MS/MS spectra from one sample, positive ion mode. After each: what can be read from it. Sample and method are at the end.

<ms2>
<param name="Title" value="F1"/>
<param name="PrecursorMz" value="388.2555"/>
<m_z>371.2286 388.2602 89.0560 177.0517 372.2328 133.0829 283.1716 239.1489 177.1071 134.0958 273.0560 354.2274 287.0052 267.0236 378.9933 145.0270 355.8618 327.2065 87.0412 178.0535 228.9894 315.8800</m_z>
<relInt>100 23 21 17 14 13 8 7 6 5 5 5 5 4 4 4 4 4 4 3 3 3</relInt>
<assignment>"C16H35O9+ (NH3 lost)" "" "" "" "" "" "C12H27O7+ (*OCCOCCOCCOCCOCCOCCO)" "C10H23O6+ (*OCCOCCOCCOCCOCCO)" "" "" "" "" "" "" "" "" "" "" "" "" "" ""</assignment>
</ms2>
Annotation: Likely Octaethylene glycol, OCCOCCOCCOCCOCCOCCOCCOCCO (C16H34O9, [M+NH4]+). Likely class: Organooxygen compounds. This scan alone may not settle the call. Elutes at 1.8 min.
Candidates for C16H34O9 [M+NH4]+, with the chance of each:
- Octaethylene glycol, OCCOCCOCCOCCOCCOCCOCCOCCO: 85%
- other: 15%

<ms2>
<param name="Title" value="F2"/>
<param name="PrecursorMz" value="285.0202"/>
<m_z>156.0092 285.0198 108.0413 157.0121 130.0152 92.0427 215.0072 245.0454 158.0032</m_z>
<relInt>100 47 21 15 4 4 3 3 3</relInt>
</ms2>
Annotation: Likely Sulfachloropyridazine, Nc1ccc(S(=O)(=O)Nc2ccc(Cl)nn2)cc1 (C10H9ClN4O2S, [M+H]+). Likely class: Benzene and substituted derivatives. Elutes at 2.2 min.
Candidates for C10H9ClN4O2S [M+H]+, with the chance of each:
- Sulfachloropyridazine, Nc1ccc(S(=O)(=O)Nc2ccc(Cl)nn2)cc1: 88%
- Sulfaclozine, Nc1ccc(S(=O)(=O)Nc2cncc(Cl)n2)cc1: 4%
- other: 8%

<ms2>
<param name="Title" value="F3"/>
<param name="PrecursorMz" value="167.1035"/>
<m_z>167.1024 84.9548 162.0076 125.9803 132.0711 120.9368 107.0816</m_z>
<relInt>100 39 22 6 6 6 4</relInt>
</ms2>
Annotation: Best ion formula, uncertain: C6H11N6+. This scan alone may not settle the call. Elutes at 2.0 min.

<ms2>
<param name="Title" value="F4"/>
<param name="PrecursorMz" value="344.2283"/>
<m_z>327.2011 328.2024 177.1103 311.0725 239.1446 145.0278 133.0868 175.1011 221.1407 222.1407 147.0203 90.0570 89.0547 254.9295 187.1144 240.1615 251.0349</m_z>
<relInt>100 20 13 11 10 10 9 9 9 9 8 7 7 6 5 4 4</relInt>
<assignment>"C14H31O8+ (NH3 lost)" "" "" "" "" "" "" "" "" "" "" "" "" "" "" "" ""</assignment>
</ms2>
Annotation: Likely heptaethylene glycol, OCCOCCOCCOCCOCCOCCOCCO (C14H30O8, [M+NH4]+). Likely class: Organooxygen compounds. This scan alone may not settle the call. Elutes at 1.7 min.
Candidates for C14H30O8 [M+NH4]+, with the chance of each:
- heptaethylene glycol, OCCOCCOCCOCCOCCOCCOCCO: 89%
- other: 11%

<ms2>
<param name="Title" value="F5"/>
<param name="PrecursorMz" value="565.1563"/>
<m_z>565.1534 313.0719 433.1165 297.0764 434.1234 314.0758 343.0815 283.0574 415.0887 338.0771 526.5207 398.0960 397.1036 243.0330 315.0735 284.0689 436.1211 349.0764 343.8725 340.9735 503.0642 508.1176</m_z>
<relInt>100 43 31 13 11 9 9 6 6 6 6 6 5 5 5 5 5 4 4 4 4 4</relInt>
<assignment>"C26H29O14+ precursor" "C17H13O6+" "" "C17H13O5+" "" "" "C18H15O7+" "C16H11O5+" "C17H19O12+" "" "" "" "C25H17O5+" "C6H11O10+" "" "" "" "C13H17O11+" "" "" "" ""</assignment>
</ms2>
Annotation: [M+H]+ of C26H28O14; a weak lead is O=c1cc(-c2ccc(O)cc2)oc2c(C3OC(CO)C(O)C(O)C3OC3OC(CO)C(O)C3O)c(O)cc(O)c12 or something close to it. Elutes at 2.3 min.
Candidates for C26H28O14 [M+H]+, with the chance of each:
- O=c1cc(-c2ccc(O)cc2)oc2c(C3OC(CO)C(O)C(O)C3OC3OCC(O)C(O)C3O)c(O)cc(O)c12: 6%
- O=c1cc(-c2ccc(O)cc2)oc2c(C3OC(CO)C(O)C(O)C3OC3OC(CO)C(O)C3O)c(O)cc(O)c12: 5%
- other: 89%

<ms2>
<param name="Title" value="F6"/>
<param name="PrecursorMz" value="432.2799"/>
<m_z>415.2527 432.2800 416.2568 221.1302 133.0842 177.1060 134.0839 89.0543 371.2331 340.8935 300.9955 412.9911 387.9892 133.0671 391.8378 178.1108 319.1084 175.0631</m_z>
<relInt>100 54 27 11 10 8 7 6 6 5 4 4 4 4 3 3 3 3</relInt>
<assignment>"C18H39O10+ (NH3 lost)" "C18H42NO10+ precursor" "" "C17H17+" "" "" "" "" "" "" "" "" "" "" "" "" "" ""</assignment>
</ms2>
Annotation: Best ion formula, uncertain: C18H42NO10+. Another ion of the same compound would help confirm this. Elutes at 2.0 min.

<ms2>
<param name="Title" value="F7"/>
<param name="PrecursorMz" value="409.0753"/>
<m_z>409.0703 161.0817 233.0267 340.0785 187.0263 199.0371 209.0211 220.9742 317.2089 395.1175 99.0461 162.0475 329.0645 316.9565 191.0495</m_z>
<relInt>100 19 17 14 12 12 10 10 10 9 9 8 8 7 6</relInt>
<assignment>"C16H18NaO11+ precursor" "C7H13O4+" "" "" "" "" "" "" "" "" "" "" "C15H14NaO7+ (CH4O4 lost)" "" ""</assignment>
</ms2>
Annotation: Best ion formula, uncertain: C16H18NaO11+. This scan alone may not settle the call. Elutes at 1.5 min.
Candidates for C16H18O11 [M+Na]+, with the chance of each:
- O-Feruloylgalactaric acid, COc1cc(C=CC(=O)OC(C(=O)O)C(O)C(O)C(O)C(=O)O)ccc1O: 11%
- other: 89%

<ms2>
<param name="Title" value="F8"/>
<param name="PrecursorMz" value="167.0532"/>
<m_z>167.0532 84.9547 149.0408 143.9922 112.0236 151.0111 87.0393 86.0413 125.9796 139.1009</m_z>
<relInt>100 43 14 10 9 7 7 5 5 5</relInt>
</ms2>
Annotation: Best ion formula, uncertain: C5H11O6+. This scan alone may not settle the call. Elutes at 2.4 min.

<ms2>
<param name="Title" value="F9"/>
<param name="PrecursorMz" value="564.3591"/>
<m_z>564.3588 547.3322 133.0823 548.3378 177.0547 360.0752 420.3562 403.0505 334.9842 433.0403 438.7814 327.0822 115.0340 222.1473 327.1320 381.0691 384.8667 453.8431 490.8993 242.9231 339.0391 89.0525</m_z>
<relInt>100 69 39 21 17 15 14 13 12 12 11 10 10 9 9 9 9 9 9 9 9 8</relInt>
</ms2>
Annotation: Best ion formula, uncertain: C24H54NO13+. This scan alone may not settle the call. Elutes at 2.4 min.

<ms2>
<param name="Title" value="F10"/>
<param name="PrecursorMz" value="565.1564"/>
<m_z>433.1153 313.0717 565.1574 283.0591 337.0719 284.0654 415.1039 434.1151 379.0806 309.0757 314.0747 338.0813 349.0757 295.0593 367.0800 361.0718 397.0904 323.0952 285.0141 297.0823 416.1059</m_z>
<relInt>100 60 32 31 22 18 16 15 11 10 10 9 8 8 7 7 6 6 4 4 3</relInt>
<assignment>"C21H21O10+" "C17H13O6+" "C26H29O14+ precursor" "C16H11O5+" "C19H13O6+" "" "" "" "" "C18H13O5+" "" "" "C13H17O11+" "C17H11O5+" "C20H15O7+" "C14H17O11+" "C21H17O8+" "C12H19O10+" "" "" ""</assignment>
</ms2>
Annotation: [M+H]+ of C26H28O14; a weak lead is O=c1cc(-c2ccc(O)cc2)oc2c(C3OC(CO)C(O)C(O)C3OC3OC(CO)C(O)C3O)c(O)cc(O)c12 or something close to it. Elutes at 2.2 min.
Candidates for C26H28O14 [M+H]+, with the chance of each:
- Isovitexin 2''-O-arabinoside, O=c1cc(-c2ccc(O)cc2)oc2cc(O)c(C3OC(CO)C(O)C(O)C3OC3OCC(O)C(O)C3O)c(O)c12: 10%
- O=c1cc(-c2ccc(O)cc2)oc2c(C3OC(CO)C(O)C(O)C3OC3OCC(O)C(O)C3O)c(O)cc(O)c12: 6%
- O=c1cc(-c2ccc(O)cc2)oc2c(C3OC(CO)C(O)C(O)C3OC3OC(CO)C(O)C3O)c(O)cc(O)c12: 4%
- other: 80%

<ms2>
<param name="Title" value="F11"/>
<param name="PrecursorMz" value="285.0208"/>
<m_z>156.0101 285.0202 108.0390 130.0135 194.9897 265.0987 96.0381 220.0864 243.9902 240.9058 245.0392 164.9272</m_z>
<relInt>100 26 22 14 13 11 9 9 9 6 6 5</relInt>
<assignment>"C6H6NO2S+" "C10H10ClN4O2S+ precursor" "" "" "" "" "" "" "" "" "" ""</assignment>
</ms2>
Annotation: Tentatively Sulfachloropyridazine, Nc1ccc(S(=O)(=O)Nc2ccc(Cl)nn2)cc1 (C10H9ClN4O2S, [M+H]+). Elutes at 2.3 min.
Candidates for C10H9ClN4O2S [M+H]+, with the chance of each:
- Sulfachloropyridazine, Nc1ccc(S(=O)(=O)Nc2ccc(Cl)nn2)cc1: 61%
- other: 39%

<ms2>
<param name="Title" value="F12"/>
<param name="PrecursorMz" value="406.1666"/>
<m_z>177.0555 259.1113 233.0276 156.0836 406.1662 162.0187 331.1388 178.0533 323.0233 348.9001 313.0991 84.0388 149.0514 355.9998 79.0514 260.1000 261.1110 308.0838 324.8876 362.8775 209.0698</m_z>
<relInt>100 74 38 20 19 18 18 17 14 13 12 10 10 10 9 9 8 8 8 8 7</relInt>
<assignment>"C10H9O3+" "C19H15O+" "" "" "C24H24NO5+ precursor" "" "" "" "" "" "" "" "" "" "" "" "C15H17O4+" "" "" "" ""</assignment>
</ms2>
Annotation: Best ion formula, uncertain: C24H24NO5+. This scan alone may not settle the call. Elutes at 1.7 min.

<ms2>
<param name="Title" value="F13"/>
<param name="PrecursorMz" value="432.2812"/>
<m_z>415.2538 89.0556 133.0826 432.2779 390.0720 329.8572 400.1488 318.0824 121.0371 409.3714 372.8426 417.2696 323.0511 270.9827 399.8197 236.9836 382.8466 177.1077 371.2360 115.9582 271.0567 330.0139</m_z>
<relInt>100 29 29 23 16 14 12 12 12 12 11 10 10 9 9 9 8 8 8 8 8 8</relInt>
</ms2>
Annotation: Best ion formula, uncertain: C18H42NO10+. This scan alone may not settle the call. Elutes at 1.9 min.

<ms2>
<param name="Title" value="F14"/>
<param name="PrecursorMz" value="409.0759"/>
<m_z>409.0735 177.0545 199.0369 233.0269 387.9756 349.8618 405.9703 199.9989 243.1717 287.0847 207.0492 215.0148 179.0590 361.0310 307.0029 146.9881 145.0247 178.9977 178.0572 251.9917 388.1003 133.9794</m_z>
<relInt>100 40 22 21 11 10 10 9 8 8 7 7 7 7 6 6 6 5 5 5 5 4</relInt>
<assignment>"C16H18NaO11+ precursor" "C10H9O3+ feruloyl acylium" "" "" "" "" "" "" "" "" "C7H11O7+" "C6H8NaO7+" "" "" "C11H8NaO9+" "C2H4NaO6+" "C7H6NaO2+" "" "" "" "" ""</assignment>
</ms2>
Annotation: Likely O-Feruloylgalactaric acid, COc1cc(C=CC(=O)OC(C(=O)O)C(O)C(O)C(O)C(=O)O)ccc1O (C16H18O11, [M+Na]+). Likely class: Organooxygen compounds. This scan alone may not settle the call. Elutes at 1.6 min.
Candidates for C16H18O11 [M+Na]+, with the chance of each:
- O-Feruloylgalactaric acid, COc1cc(C=CC(=O)OC(C(=O)O)C(O)C(O)C(O)C(=O)O)ccc1O: 80%
- other: 20%

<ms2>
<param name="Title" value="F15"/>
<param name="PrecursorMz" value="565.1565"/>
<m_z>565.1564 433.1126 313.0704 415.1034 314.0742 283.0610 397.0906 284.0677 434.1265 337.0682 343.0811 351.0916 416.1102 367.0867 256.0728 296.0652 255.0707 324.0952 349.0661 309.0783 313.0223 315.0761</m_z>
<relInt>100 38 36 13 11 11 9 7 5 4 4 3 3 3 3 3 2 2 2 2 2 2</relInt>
<assignment>"C26H29O14+ precursor" "C21H21O10+" "C17H13O6+" "" "" "C16H11O5+" "C21H17O8+" "" "" "C19H13O6+" "C18H15O7+" "C13H19O11+" "" "C13H19O12+" "" "" "C8H15O9+" "" "" "C11H17O10+" "" ""</assignment>
</ms2>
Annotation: [M+H]+ of C26H28O14; a weak lead is O=c1cc(-c2ccc(O)cc2)oc2c(C3OC(CO)C(O)C(O)C3OC3OC(CO)C(O)C3O)c(O)cc(O)c12 or something close to it. Elutes at 2.3 min.
Candidates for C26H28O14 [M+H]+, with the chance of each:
- Isovitexin 2''-O-arabinoside, O=c1cc(-c2ccc(O)cc2)oc2cc(O)c(C3OC(CO)C(O)C(O)C3OC3OCC(O)C(O)C3O)c(O)c12: 10%
- O=c1cc(-c2ccc(O)cc2)oc2c(C3OC(CO)C(O)C(O)C3OC3OCC(O)C(O)C3O)c(O)cc(O)c12: 6%
- O=c1cc(-c2ccc(O)cc2)oc2c(C3OC(CO)C(O)C(O)C3OC3OC(CO)C(O)C3O)c(O)cc(O)c12: 4%
- other: 80%

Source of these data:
Source: Citrus sinensis
Acquired on: maXis 4G
Material: leaf
Extract: ethanol (100%)
Dataset: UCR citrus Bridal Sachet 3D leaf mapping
Keywords: citrus, orange, HLB, greening, leaf
MassIVE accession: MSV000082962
